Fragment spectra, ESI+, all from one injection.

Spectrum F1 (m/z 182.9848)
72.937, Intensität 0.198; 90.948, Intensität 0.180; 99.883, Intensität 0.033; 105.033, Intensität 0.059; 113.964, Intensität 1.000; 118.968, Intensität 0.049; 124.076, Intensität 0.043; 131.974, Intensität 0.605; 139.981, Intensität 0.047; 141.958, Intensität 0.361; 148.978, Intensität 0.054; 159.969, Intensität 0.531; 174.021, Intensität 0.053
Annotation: Reads as inorganic or metal-containing ion. RT 7.2 min.

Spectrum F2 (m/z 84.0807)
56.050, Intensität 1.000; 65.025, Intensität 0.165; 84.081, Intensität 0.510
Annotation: Ion formula C5H10N+; adduct and structure open. A better scan would help confirm this. RT 7.2 min.
Fragment ions: 84.081 = precursor; 56.050 = C3H6N+ (loss of C2H4)
Candidates for C5H9N [M+H]+, with the chance of each: 0.11 Pentanenitrile, CCCCC#N; 0.06 2-Methylbutyronitrile, CCC(C)C#N; 0.83 none of these

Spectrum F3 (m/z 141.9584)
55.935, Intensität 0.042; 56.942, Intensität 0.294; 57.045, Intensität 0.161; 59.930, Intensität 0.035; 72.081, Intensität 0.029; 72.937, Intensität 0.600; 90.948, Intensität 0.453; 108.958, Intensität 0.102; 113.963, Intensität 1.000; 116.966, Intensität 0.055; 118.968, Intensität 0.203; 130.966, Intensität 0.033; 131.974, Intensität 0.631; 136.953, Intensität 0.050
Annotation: Reads as inorganic or metal-containing ion. RT 7.3 min.

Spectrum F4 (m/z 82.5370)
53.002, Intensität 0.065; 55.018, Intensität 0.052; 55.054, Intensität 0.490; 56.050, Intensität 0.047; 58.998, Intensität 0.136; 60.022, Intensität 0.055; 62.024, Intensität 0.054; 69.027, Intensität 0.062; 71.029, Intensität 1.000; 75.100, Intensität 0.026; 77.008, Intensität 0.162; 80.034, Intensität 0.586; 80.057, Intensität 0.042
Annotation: No confident formula. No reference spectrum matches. RT 7.3 min.

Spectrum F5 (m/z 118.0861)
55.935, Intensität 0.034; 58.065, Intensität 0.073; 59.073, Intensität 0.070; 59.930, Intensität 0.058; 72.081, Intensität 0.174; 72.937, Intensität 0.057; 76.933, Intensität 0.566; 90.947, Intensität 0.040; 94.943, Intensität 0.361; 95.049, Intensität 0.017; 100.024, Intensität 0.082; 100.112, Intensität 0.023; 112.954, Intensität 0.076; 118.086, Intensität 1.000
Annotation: Ion formula C5H12NO2+; adduct and structure open. RT 7.3 min.

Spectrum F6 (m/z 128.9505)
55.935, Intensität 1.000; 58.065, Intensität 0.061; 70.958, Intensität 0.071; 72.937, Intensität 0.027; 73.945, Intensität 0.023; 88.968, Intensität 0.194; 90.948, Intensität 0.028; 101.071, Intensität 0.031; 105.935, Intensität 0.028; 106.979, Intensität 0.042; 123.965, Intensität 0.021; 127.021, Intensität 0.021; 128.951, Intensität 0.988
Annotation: Reads as inorganic or metal-containing ion. RT 7.3 min.

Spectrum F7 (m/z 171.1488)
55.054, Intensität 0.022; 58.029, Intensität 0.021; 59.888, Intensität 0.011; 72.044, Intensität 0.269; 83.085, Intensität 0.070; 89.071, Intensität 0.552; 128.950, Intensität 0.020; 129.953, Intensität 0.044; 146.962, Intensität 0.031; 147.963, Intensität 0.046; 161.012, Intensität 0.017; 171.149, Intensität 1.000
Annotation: C9H19N2O+; most likely C9H18N2O as [M+H]+. No structure assigned. RT 7.3 min.
Fragment ions: 171.149 = precursor; 89.071 = C3H9N2O+ (loss of C6H10); 83.085 = C6H11+ (loss of C3H8N2O); 72.044 = C3H6NO+ (loss of C6H13N); 55.054 = C4H7+
Candidates for C9H18N2O [M+H]+, with the chance of each: 0.27 3-Cyclohexyl-1,1-dimethylurea, CN(C)C(=O)NC1CCCCC1; 0.73 none of these

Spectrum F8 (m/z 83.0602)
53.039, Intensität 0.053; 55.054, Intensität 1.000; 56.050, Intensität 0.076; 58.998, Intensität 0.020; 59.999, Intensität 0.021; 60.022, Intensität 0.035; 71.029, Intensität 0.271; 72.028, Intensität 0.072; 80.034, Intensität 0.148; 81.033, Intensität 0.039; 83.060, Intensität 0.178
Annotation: C4H7N2+; most likely C4H6N2 as [M+H]+. No structure assigned. RT 7.3 min.

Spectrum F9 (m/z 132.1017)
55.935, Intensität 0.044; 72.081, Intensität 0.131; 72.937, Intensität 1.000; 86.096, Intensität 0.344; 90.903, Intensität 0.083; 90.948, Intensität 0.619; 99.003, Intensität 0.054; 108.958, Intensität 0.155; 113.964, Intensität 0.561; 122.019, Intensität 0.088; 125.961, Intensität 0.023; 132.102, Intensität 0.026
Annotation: Ion formula C6H14NO2+; adduct and structure open. Much of the strong signal is not assigned to this ion. RT 7.3 min.

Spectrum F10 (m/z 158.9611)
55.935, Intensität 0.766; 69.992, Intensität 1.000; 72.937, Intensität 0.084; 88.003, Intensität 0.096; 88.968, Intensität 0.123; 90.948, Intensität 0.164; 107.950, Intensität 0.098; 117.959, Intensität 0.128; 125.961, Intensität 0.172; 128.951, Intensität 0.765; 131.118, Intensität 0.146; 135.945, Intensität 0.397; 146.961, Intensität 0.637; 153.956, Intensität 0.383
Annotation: Reads as inorganic or metal-containing ion. RT 7.3 min.

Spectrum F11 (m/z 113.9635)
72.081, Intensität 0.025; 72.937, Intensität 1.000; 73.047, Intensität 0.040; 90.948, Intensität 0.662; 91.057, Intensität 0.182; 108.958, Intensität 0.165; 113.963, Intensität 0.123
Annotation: Reads as iron adduct ion (FeC2H4NO+). RT 7.3 min.

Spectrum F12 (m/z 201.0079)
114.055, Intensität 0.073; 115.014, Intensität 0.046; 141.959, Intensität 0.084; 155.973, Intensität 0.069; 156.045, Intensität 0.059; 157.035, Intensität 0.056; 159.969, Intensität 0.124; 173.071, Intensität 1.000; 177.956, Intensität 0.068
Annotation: Reads as inorganic or metal-containing ion. A better scan would help confirm this. RT 7.4 min.

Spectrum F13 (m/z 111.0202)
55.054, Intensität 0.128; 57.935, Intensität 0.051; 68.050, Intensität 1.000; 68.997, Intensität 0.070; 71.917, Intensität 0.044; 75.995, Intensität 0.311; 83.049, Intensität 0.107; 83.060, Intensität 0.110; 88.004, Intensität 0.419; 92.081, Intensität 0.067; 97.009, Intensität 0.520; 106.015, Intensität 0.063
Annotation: No confident formula. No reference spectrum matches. RT 7.4 min.

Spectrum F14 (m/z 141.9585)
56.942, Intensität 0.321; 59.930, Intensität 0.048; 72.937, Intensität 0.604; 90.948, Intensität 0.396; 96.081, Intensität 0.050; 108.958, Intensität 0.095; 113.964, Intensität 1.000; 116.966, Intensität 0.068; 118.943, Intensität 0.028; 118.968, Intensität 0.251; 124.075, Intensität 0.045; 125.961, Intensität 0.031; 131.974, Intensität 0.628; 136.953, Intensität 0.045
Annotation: Reads as inorganic or metal-containing ion. RT 7.4 min.

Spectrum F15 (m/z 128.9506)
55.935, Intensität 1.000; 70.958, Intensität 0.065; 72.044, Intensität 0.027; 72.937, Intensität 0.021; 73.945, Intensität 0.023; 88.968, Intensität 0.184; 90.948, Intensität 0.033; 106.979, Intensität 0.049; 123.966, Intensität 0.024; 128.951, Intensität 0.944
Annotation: Reads as inorganic or metal-containing ion. RT 7.4 min.

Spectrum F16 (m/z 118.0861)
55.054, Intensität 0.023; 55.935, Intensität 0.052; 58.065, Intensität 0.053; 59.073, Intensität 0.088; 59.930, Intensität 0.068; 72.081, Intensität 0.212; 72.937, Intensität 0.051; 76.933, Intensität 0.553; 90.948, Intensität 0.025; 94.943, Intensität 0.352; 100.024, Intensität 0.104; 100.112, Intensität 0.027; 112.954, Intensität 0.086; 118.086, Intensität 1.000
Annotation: Ion formula C5H12NO2+; adduct and structure open. May be an in-source fragment. RT 7.4 min.

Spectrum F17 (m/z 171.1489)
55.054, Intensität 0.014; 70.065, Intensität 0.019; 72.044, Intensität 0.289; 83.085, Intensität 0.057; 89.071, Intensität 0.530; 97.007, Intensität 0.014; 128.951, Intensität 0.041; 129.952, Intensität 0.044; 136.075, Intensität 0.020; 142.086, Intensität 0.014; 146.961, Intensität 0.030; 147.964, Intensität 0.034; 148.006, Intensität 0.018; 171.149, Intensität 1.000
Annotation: C9H19N2O+; most likely C9H18N2O as [M+H]+. No structure assigned. RT 7.4 min.
Fragment ions: 171.149 = precursor; 89.071 = C3H9N2O+ (loss of C6H10); 83.085 = C6H11+ (loss of C3H8N2O); 72.044 = C3H6NO+ (loss of C6H13N)
Candidates for C9H18N2O [M+H]+, with the chance of each: 0.27 3-Cyclohexyl-1,1-dimethylurea, CN(C)C(=O)NC1CCCCC1; 0.73 none of these

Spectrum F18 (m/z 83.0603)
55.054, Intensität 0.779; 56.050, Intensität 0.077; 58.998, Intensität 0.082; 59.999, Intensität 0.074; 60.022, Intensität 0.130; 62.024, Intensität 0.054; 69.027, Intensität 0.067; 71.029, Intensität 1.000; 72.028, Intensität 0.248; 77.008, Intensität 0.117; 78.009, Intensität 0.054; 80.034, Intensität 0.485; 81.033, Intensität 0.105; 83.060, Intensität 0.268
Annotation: C4H7N2+; most likely C4H6N2 as [M+H]+. No structure assigned. Much of the strong signal is not assigned to this ion. RT 7.4 min.

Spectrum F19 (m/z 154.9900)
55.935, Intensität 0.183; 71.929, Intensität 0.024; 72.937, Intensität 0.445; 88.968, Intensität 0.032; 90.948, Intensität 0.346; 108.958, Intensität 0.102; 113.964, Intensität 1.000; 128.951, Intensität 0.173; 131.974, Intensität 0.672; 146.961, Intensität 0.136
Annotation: Reads as inorganic or metal-containing ion. RT 7.4 min.

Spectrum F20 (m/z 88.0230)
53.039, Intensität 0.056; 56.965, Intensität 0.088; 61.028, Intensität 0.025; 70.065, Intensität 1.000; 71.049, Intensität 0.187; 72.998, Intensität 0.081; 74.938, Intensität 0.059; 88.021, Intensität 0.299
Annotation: No confident formula. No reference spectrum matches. RT 7.4 min.

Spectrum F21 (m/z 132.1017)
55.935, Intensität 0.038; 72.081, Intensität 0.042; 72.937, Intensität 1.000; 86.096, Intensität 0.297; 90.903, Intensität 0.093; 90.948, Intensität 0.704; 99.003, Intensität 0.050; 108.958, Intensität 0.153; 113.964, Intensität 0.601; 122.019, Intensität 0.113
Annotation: Ion formula C6H14NO2+; adduct and structure open. Much of the strong signal is not assigned to this ion. RT 7.4 min.

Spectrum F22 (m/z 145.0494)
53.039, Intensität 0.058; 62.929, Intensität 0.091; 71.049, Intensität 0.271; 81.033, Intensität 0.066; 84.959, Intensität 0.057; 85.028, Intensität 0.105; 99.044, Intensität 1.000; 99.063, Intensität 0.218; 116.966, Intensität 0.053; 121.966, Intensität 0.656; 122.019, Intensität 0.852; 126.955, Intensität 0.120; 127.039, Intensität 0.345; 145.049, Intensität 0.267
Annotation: Ion formula C6H9O4+; adduct and structure open. RT 7.4 min.

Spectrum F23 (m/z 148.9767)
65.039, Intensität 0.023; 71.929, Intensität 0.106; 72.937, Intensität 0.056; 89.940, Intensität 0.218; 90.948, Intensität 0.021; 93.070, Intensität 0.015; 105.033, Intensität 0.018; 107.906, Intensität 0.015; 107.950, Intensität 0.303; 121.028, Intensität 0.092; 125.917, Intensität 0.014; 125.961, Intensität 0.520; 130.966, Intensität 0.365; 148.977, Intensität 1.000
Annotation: Reads as inorganic or metal-containing ion. RT 7.4 min.

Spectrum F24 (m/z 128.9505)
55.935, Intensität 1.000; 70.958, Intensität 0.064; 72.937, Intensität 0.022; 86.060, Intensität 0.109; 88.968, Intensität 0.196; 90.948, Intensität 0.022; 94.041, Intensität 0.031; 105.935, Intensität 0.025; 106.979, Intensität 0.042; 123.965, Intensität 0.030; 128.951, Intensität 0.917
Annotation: Reads as inorganic or metal-containing ion. RT 7.5 min.

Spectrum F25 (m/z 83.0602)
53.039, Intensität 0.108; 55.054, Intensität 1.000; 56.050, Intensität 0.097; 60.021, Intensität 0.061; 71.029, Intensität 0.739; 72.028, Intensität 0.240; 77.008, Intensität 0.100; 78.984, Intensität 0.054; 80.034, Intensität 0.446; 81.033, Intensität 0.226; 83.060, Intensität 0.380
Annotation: C4H7N2+; most likely C4H6N2 as [M+H]+. No structure assigned. RT 7.5 min.

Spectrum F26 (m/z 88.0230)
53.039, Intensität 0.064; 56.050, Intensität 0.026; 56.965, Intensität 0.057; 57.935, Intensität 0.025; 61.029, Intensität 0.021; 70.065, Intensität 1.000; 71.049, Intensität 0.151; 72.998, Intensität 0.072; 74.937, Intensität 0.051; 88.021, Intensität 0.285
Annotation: No confident formula. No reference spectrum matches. RT 7.5 min.

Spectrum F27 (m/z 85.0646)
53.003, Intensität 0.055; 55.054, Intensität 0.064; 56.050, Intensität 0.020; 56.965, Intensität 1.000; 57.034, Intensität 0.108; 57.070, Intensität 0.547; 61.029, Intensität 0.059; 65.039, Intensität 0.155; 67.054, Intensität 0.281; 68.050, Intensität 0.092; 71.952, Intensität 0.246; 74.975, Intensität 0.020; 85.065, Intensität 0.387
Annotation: C5H9O+; most likely C5H8O as [M+H]+. No structure assigned. RT 7.6 min.

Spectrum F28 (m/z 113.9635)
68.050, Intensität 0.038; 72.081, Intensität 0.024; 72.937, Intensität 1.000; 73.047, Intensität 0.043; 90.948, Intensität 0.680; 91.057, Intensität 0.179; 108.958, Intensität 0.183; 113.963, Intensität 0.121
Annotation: Reads as iron adduct ion (FeC2H4NO+). RT 7.6 min.

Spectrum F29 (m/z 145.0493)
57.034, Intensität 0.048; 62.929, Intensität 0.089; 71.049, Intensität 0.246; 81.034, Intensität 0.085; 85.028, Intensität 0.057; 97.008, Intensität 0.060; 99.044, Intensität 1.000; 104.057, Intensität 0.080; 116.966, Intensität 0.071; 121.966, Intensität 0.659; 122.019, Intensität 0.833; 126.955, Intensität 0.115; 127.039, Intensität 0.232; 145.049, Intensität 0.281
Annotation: Ion formula C6H9O4+; adduct and structure open. RT 7.6 min.

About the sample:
Species: Homo sapiens
Preparation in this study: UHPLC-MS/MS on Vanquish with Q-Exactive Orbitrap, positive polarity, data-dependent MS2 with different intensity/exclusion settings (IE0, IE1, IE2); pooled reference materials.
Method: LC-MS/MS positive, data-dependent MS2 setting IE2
Material: plasma
Dataset: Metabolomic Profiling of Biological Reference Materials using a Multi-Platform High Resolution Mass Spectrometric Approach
